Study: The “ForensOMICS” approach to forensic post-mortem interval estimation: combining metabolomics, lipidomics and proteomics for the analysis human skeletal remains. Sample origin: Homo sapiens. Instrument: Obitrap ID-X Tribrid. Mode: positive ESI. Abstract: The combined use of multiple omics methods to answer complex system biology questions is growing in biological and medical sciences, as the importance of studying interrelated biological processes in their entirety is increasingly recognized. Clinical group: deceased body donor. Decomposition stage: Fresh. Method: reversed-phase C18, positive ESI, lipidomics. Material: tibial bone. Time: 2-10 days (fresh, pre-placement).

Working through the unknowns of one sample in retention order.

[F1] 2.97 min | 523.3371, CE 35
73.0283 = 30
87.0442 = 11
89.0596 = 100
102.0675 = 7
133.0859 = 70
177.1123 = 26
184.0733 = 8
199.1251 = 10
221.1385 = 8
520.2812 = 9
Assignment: Fragments with one fitting formula: 89.0596 C4H9O2+, 87.0442 C4H7O2+, 73.0283 C3H5O2+. Ranked ion formulas (unconfirmed): C28H47N2O7+ (score 0.19, explains 68%). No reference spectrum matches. The spectrum may be mixed.

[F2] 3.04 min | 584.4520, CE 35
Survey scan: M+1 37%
87.0440 = 27 C4H7O2+
89.0596 = 100
103.0389 = 21 C4H7O3+
133.0859 = 75
177.1121 = 42
241.2162 = 35 C15H29O2+
293.2108 = 19 C18H29O3+
313.2736 = 20 C19H37O3+
371.2291 = 56 C19H33NO6+•
549.4149 = 24 C33H57O6+
Assignment: Ion formula probably C33H62NO7+. This spectrum alone may not be enough to confirm it.

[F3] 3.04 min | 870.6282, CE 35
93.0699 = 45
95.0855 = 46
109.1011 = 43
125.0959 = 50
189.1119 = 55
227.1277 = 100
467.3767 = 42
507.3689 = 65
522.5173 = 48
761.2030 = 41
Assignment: Fragments with one fitting formula: 109.1011 C8H13+, 95.0855 C7H11+, 93.0699 C7H9+. No formula scored well. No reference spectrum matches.

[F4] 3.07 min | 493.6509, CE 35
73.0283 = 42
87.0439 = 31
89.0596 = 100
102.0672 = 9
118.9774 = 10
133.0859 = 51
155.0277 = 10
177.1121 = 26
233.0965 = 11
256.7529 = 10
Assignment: Fragments with one fitting formula: 89.0596 C4H9O2+, 87.0439 C4H7O2+, 73.0283 C3H5O2+. No formula scored well. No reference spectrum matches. The spectrum may be mixed.

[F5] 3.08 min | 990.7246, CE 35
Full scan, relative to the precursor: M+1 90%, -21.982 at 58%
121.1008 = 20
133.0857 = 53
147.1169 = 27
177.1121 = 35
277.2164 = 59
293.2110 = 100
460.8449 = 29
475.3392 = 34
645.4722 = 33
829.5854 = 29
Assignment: Fragments with one fitting formula: 147.1169 C11H15+. No formula scored well. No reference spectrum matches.

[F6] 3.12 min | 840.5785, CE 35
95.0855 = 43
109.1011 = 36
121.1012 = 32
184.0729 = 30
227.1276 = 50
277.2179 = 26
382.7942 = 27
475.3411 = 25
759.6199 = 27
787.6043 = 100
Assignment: Fragments with one fitting formula: 109.1011 C8H13+, 95.0855 C7H11+. No formula scored well. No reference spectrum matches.

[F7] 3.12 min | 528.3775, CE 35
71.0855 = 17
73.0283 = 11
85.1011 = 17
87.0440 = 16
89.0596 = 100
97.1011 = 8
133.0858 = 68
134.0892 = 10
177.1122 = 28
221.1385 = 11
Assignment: Fragments with one fitting formula: 97.1011 C7H13+, 89.0596 C4H9O2+, 87.0440 C4H7O2+, 85.1011 C6H13+, 73.0283 C3H5O2+, 71.0855 C5H11+. No formula scored well. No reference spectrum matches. The spectrum may be mixed.

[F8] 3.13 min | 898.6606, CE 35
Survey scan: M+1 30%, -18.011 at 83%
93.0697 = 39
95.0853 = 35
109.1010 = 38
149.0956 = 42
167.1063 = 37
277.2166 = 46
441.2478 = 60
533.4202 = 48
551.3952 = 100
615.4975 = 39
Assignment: Fragments with one fitting formula: 109.1010 C8H13+, 95.0853 C7H11+, 93.0697 C7H9+. No formula scored well. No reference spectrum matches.

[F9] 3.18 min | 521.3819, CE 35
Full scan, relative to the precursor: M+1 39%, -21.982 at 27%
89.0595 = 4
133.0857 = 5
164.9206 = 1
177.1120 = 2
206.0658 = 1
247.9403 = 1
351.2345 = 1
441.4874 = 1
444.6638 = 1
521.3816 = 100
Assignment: Ion formula probably C29H54NaO6+. Another ion of the same compound would help confirm this.

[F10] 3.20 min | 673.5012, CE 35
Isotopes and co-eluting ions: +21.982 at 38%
83.0854 = 58 C6H11+
125.0960 = 33 C8H13O+
175.0966 = 35 C8H15O4+
213.1123 = 83 C11H17O4+
227.1281 = 76 C12H19O4+
383.2076 = 100 C20H31O7+
401.2181 = 75
469.3535 = 52 C27H49O6+
483.3701 = 53 C28H51O6+
639.4485 = 94
Assignment: Ion formula probably C39H70NaO7+. Another ion of the same compound would help confirm this.

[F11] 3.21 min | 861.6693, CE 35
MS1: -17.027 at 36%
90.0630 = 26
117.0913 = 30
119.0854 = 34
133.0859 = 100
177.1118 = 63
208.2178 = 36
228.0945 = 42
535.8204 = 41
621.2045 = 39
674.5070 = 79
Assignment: Fragments with one fitting formula: 119.0854 C9H11+, 117.0913 C6H13O2+. No formula scored well. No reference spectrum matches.

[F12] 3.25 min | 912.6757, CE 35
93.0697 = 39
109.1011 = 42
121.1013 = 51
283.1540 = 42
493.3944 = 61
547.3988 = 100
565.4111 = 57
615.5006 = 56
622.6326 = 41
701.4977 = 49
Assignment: Fragments with one fitting formula: 109.1011 C8H13+, 93.0697 C7H9+. No formula scored well. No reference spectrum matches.

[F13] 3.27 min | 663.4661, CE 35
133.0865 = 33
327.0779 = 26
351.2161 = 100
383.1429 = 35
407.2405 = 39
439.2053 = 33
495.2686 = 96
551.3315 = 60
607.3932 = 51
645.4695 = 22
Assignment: No formula scored well. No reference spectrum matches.

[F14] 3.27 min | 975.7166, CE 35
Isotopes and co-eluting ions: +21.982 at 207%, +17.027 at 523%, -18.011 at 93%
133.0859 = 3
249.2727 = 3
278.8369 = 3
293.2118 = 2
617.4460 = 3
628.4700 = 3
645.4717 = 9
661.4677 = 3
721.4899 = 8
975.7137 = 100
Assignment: No formula scored well. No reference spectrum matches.

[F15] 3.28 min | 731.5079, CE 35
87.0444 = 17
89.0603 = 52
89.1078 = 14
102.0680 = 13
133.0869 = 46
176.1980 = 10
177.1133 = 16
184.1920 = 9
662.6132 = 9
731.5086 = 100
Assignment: Fragments with one fitting formula: 89.1078 C4H13N2+, 89.0603 C4H9O2+, 87.0444 C4H7O2+. No formula scored well. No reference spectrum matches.

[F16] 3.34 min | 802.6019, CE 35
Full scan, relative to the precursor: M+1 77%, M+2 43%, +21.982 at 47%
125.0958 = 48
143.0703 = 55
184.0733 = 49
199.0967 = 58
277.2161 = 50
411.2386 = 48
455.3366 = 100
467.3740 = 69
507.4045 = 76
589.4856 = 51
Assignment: Fragments with one fitting formula: 143.0703 C7H11O3+. No formula scored well. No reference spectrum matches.

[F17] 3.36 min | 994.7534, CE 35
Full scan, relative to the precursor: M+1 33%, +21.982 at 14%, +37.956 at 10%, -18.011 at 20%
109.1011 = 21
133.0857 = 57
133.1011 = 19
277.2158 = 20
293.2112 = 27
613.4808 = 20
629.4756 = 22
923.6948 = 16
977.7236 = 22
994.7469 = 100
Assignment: [M+NH4]+ of C50H102O17; a weak lead is CCCCCCCCCCCCCCCCCCOCCOCCOCCOCCOCCOCCOCCOCCOCCOCCOCCOCCOCCOCCOCCOCCO or something close to it. What was isolated is the M+2 isotope of that ion.

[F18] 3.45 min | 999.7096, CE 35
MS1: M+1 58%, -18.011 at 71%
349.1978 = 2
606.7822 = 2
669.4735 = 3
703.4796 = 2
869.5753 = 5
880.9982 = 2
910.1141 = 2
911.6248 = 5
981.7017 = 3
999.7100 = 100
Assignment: Mass differences fit H2O to 981.7017. No formula scored well. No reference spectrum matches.

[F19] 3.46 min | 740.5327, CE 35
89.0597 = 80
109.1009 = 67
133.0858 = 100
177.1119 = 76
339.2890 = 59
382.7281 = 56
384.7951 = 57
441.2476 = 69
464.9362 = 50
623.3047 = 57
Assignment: Fragments with one fitting formula: 109.1009 C8H13+, 89.0597 C4H9O2+. Ranked ion formulas (unconfirmed): C41H74NO10+ (score 0.12, explains 54%). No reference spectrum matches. The spectrum may be mixed.

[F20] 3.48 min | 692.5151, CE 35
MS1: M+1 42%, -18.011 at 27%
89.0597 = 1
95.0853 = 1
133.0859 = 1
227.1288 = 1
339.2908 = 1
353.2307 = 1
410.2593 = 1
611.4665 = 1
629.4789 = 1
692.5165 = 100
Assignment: Ion formula C39H72NaO8+; adduct and structure open. What was isolated is the M+1 isotope of that ion.

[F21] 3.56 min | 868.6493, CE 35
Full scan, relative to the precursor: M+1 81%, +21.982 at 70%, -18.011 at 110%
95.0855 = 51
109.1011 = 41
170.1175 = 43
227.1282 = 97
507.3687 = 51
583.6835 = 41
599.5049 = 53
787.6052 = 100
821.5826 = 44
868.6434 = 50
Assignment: Fragments with one fitting formula: 170.1175 C9H16NO2+, 109.1011 C8H13+, 95.0855 C7H11+. No formula scored well. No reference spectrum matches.

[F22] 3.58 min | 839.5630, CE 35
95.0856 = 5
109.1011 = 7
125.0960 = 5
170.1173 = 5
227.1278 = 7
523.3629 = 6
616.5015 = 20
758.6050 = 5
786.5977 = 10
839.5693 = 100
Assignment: Fragments with one fitting formula: 125.0960 C8H13O+, 109.1011 C8H13+, 95.0856 C7H11+. No formula scored well. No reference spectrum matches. The spectrum may be mixed.

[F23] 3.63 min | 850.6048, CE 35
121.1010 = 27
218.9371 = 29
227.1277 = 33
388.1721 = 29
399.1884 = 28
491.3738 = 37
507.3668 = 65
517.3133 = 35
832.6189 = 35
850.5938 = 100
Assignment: No formula scored well. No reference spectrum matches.

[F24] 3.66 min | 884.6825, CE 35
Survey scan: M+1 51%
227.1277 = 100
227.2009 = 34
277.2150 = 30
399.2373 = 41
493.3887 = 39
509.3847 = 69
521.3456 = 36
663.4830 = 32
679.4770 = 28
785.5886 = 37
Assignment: No formula scored well. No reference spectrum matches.

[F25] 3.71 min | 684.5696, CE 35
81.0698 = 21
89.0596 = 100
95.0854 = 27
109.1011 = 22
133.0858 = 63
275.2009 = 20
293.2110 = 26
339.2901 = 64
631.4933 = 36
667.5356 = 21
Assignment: Fragments with one fitting formula: 109.1011 C8H13+, 95.0854 C7H11+, 89.0596 C4H9O2+, 81.0698 C6H9+. No formula scored well. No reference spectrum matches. The spectrum may be mixed.

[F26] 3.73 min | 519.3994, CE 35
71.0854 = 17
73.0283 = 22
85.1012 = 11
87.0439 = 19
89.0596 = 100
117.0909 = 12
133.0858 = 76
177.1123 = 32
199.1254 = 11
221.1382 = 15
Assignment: Fragments with one fitting formula: 89.0596 C4H9O2+, 87.0439 C4H7O2+, 85.1012 C6H13+, 73.0283 C3H5O2+, 71.0854 C5H11+. Ranked ion formulas (unconfirmed): C27H55N2O7+ (score 0.30, explains 84%). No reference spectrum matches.

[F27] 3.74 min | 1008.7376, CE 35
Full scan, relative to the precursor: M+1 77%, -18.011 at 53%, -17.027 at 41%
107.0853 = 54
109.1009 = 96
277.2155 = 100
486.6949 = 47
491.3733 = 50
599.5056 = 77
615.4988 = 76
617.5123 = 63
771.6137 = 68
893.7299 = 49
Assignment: Fragments with one fitting formula: 109.1009 C8H13+, 107.0853 C8H11+. No formula scored well. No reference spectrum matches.

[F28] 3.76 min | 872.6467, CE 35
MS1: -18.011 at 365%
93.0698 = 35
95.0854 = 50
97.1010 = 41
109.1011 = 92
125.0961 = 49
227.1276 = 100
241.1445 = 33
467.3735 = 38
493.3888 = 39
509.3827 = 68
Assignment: Fragments with one fitting formula: 125.0961 C8H13O+, 109.1011 C8H13+, 97.1010 C7H13+, 95.0854 C7H11+, 93.0698 C7H9+. No formula scored well. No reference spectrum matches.

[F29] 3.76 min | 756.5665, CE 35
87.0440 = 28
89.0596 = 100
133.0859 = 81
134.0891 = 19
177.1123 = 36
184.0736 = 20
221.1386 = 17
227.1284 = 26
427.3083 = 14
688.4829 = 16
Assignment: Fragments with one fitting formula: 89.0596 C4H9O2+, 87.0440 C4H7O2+. No formula scored well. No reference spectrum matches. The spectrum may be mixed.

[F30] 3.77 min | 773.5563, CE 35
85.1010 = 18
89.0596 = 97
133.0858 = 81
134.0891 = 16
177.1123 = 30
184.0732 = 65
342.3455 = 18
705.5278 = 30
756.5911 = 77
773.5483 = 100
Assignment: A weak lead: PC 34:3;O, C42H78NO9P, [M+H]+. What was isolated is the M+1 isotope of that ion. The spectrum may be mixed.

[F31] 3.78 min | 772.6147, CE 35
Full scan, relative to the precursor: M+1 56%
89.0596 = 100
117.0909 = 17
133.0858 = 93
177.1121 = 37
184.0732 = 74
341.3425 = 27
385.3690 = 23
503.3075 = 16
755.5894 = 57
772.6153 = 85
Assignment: Mass differences fit NH3 to 755.5894. Fragments with one fitting formula: 89.0596 C4H9O2+. No formula scored well. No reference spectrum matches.

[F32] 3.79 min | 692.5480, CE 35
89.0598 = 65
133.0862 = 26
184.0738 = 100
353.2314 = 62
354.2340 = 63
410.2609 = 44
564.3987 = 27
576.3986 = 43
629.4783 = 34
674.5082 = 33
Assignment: Fragments with one fitting formula: 89.0598 C4H9O2+. No formula scored well. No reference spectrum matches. The spectrum may be mixed.

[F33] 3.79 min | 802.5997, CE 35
95.0853 = 13 C7H11+
97.1011 = 9 C7H13+
109.1010 = 13 C8H13+
125.0960 = 10 C8H13O+
184.0732 = 100 C5H15NO4P+
277.2166 = 13 C18H29O2+
283.2640 = 10 C18H35O2+
313.2736 = 8 C19H37O3+
507.4009 = 9
784.5838 = 8 C44H83NO8P+
Assignment: Probably PC 36:2;O, C44H84NO9P, as [M+H]+. This scan alone may not settle the call.

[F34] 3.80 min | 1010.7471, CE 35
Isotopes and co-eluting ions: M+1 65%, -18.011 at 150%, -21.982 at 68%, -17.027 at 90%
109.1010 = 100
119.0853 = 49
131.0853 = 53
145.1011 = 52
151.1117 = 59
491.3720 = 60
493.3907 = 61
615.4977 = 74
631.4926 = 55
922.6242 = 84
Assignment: Fragments with one fitting formula: 151.1117 C10H15O+, 145.1011 C11H13+, 131.0853 C10H11+, 119.0853 C9H11+, 109.1010 C8H13+. No formula scored well. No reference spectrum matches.
